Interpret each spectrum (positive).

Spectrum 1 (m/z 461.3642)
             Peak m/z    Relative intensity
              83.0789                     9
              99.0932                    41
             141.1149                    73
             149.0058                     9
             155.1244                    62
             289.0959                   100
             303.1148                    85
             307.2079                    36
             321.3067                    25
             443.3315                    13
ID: The ion is C29H49O4+. This scan alone may not settle the call. Much of the strong signal is not assigned to this ion. tR 20.8 min.

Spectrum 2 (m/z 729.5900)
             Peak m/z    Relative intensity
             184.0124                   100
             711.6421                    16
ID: Ion formula probably C41H82N2O6P+. This scan alone may not settle the call. tR 18.7 min.

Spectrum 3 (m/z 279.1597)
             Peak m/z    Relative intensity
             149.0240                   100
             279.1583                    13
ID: Tentatively Dibutyl phthalate, CCCCOC(=O)c1ccccc1C(=O)OCCCC or a related isomer (C16H22O4, [M+H]+). Class: Benzene and substituted derivatives. (p = 0.51). tR 19.5 min.
Peak assignments: 279.1583: C16H23O4+ precursor; 149.0240: C8H5O3+ (loss of C8H18O)
Candidates for C16H22O4 [M+H]+, with the chance of each: Dibutyl phthalate, CCCCOC(=O)c1ccccc1C(=O)OCCCC (51%); Diisobutyl phthalate, CC(C)COC(=O)c1ccccc1C(=O)OCC(C)C (7%); MEHP, CCCCC(CC)COC(=O)c1ccccc1C(=O)O (5%); other (37%)

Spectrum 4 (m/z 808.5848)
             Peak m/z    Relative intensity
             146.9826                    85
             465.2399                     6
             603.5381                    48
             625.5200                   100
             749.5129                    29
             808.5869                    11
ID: Ion formula probably C44H84NNaO8P+. Class: Glycerophospholipids. (p = 0.64). tR 20.7 min.
Peak assignments: 808.5869: C44H84NNaO8P+ precursor; 749.5129: C41H75NaO8P+ (loss of C3H9N); 603.5381: C39H71O4+; 465.2399: C23H39NaO6P+; 146.9826: C2H5NaO4P+

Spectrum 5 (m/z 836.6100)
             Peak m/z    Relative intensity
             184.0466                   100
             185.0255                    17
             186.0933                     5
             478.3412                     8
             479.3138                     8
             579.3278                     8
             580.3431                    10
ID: Ion formula probably C44H86NO13+. This scan alone may not settle the call. (p = 0.63). tR 20.0 min.
Peak assignments: 478.3412: C24H48NO8+; 184.0466: C4H10NO7+

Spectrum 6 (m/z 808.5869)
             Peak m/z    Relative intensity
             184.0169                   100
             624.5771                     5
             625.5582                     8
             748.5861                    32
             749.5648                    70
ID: Tentatively the lipid PC 38:5 (C46H82NO8P, [M+H]+). tR 19.0 min.

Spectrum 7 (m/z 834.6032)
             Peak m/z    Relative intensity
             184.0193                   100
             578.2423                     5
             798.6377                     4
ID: Ion formula probably C48H85NO8P+. Much of the strong signal is not assigned to this ion. tR 20.1 min.

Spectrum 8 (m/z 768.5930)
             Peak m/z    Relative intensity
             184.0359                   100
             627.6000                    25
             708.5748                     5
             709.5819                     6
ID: Ion formula probably C44H83NO7P+. This scan alone may not settle the call. tR 19.9 min.

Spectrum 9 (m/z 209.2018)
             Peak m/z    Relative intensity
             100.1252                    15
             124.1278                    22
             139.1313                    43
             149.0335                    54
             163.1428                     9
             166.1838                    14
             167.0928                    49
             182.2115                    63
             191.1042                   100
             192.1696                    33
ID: The ion is C13H25N2+. This scan alone may not settle the call. tR 20.8 min.

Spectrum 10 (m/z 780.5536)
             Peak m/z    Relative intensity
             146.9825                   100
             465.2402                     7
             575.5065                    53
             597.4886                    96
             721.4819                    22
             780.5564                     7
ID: Likely formula C42H80NO8P ([M+Na]+, ion C42H80NNaO8P+). Class: Glycerophospholipids. (p = 0.83). tR 18.8 min.
Peak assignments: 780.5564: C42H80NNaO8P+ precursor; 721.4819: C39H71NaO8P+ (loss of C3H9N); 575.5065: C37H67O4+; 465.2402: C23H39NaO6P+; 146.9825: C2H5NaO4P+

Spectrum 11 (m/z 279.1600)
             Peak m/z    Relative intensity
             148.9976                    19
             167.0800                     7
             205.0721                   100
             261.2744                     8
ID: The ion is C16H23O4+. This scan alone may not settle the call. Much of the strong signal is not assigned to this ion. tR 19.9 min.

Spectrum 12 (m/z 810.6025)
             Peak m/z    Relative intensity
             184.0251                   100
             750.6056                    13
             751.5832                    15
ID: Likely the lipid PC 38:4 (C46H84NO8P, [M+H]+). This scan alone may not settle the call. (p = 0.78). tR 20.4 min.
Peak assignments: 184.0251: C7H6NO5+

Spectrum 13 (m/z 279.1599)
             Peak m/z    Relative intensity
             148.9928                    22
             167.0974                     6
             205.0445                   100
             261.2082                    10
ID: The ion is C16H23O4+. This scan alone may not settle the call. Much of the strong signal is not assigned to this ion. tR 18.9 min.

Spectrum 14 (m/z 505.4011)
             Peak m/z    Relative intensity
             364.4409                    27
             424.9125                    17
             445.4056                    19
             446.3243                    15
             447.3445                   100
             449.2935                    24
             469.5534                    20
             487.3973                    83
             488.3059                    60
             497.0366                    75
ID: Ion formula probably C30H53N2O4+. This scan alone may not settle the call. tR 20.5 min.

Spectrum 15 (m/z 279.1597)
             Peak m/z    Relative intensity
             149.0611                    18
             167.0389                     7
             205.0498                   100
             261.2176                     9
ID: Ion formula probably C16H23O4+. Much of the strong signal is not assigned to this ion. tR 20.5 min.

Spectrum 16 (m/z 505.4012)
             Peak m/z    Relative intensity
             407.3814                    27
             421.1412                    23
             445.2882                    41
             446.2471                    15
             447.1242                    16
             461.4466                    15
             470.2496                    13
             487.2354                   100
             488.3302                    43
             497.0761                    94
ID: Ion formula probably C30H53N2O4+. This scan alone may not settle the call. tR 19.3 min.

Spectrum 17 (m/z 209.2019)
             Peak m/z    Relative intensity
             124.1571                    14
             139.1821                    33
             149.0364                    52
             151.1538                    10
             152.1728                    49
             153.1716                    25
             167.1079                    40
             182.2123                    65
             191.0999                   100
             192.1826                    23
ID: The ion is C13H25N2+. This scan alone may not settle the call. tR 19.7 min.

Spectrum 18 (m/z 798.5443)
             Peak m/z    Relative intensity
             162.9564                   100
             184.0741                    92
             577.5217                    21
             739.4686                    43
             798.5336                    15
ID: Likely formula C42H82NO8P ([M+K]+, ion C42H82KNO8P+). Class: Glycerophospholipids. (p = 0.88). tR 20.3 min.
Peak assignments: 739.4686: C39H73KO8P+ (loss of C3H9N); 577.5217: C37H69O4+; 162.9564: C2H5KO4P+

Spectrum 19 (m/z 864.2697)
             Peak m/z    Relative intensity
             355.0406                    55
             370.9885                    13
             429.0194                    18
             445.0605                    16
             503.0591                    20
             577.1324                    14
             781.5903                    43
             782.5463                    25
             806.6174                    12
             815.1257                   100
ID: Reads as siloxane background ion. This scan alone may not settle the call. (p = 0.93). tR 18.8 min.

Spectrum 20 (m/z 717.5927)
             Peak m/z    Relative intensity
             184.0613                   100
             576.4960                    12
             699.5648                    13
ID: Ion formula probably C40H82N2O6P+. tR 19.2 min.

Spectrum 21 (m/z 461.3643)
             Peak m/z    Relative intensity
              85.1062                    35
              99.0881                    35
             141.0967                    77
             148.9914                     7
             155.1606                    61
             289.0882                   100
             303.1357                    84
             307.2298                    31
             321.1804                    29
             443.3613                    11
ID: The ion is C29H49O4+. This scan alone may not settle the call. Much of the strong signal is not assigned to this ion. tR 19.1 min.

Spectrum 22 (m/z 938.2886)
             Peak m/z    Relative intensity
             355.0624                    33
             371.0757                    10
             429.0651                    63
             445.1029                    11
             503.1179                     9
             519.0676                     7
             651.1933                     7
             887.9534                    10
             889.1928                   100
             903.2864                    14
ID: Reads as siloxane background ion. This scan alone may not settle the call. (p = 0.93). tR 20.2 min.

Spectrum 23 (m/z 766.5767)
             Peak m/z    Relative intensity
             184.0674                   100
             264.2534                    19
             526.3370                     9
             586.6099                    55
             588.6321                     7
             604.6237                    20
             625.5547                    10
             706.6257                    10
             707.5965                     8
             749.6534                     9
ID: Ion formula probably C44H81NO7P+. Much of the strong signal is not assigned to this ion. tR 19.5 min.

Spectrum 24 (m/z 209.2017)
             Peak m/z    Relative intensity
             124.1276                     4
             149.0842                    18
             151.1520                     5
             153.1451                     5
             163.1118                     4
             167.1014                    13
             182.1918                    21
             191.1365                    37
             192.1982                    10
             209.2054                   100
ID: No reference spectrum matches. Formula: undetermined. Precursor loses HCN to 182.1918. tR 19.0 min.

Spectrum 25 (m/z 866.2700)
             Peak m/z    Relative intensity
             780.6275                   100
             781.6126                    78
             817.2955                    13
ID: Reads as siloxane background ion. This scan alone may not settle the call. (p = 0.93). tR 18.8 min.

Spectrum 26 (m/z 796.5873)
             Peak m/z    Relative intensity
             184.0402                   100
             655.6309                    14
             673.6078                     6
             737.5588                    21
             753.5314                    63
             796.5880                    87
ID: Likely formula C45H82NO8P ([M+H]+, ion C45H83NO8P+). Class: Glycerophospholipids. (p = 0.84). tR 19.6 min.
Peak assignments: 796.5880: C45H83NO8P+ precursor; 753.5314: C42H76NO8P+•; 655.6309: C44H81NO2+•; 184.0402: C11H6NO2+

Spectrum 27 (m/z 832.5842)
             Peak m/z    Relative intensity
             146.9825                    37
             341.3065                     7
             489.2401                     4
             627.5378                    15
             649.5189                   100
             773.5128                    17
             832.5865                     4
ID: Tentatively the lipid PC 38:4 (C46H84NO8P, [M+Na]+). (p = 0.50). tR 20.4 min.
Peak assignments: 832.5865: C46H84NNaO8P+ precursor; 773.5128: C43H75NaO8P+ (loss of C3H9N); 627.5378: C41H71O4+; 489.2401: C25H39NaO6P+; 341.3065: C21H41O3+; 146.9825: C2H5NaO4P+

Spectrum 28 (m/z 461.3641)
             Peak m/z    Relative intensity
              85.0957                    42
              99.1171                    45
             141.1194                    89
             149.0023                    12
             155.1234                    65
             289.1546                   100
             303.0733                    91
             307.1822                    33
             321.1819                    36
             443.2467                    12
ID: The ion is C29H49O4+. This scan alone may not settle the call. Much of the strong signal is not assigned to this ion. tR 18.7 min.

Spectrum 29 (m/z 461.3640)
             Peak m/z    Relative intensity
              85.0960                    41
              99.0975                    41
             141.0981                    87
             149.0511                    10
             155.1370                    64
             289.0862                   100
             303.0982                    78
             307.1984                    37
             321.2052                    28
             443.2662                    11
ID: The ion is C29H49O4+. This scan alone may not settle the call. Much of the strong signal is not assigned to this ion. tR 19.7 min.

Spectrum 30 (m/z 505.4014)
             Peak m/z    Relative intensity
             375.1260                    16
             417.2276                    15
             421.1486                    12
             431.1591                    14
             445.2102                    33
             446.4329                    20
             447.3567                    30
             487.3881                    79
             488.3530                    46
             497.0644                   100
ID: Ion formula probably C30H53N2O4+. This scan alone may not settle the call. tR 18.9 min.

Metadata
Sample origin: Homo sapiens
Acquired on: LTQ Velos ETD
Method: lipidomics LC-MS/MS positive mode
Material: cerebrospinal fluid
Clinical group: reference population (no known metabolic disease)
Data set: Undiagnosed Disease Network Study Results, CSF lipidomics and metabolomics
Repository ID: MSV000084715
